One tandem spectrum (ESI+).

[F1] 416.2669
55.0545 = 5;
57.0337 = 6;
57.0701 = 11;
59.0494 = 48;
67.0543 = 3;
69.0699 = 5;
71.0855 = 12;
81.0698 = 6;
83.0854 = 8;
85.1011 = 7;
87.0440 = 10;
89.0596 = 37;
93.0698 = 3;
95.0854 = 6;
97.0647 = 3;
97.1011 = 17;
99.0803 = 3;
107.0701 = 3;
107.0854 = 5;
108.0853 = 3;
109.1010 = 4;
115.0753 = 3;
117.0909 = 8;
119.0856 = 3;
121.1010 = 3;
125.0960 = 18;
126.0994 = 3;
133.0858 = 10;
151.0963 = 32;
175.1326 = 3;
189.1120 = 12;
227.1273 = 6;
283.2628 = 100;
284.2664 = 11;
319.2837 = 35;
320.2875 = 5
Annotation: Tentative composition C18H42NO7S+. A better scan would help confirm this. (p = 0.86). Elutes at 6.7 min.
Fragment ions: 319.2837 = C18H39O4+ (loss of H3NO3S); 227.1273 = C12H19O4+ (loss of C6H23NO3S); 189.1120 = C9H17O4+; 151.0963 = C6H15O4+; 133.0858 = C6H13O3+; 125.0960 = C8H13O+; 117.0909 = C6H13O2+; 107.0854 = C8H11+; 97.1011 = C7H13+; 95.0854 = C7H11+; 89.0596 = C4H9O2+; 87.0440 = C4H7O2+; 85.1011 = C6H13+; 83.0854 = C6H11+; 81.0698 = C6H9+; 71.0855 = C5H11+; 69.0699 = C5H9+; 59.0494 = C3H7O+; 57.0701 = C4H9+; 57.0337 = C3H5O+; 55.0545 = C4H7+

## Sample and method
Source given for the study: built environment
Instrument: Q Exactive
Preparation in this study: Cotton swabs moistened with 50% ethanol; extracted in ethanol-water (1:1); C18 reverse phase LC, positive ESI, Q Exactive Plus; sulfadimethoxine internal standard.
Extract: 50% ethanol
Material: plastic surface swab
Method: C18 positive ESI Q Exactive Plus
Surface location: elevator_floorButton
Setting: research building
Dataset: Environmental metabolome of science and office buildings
Tags: built environment
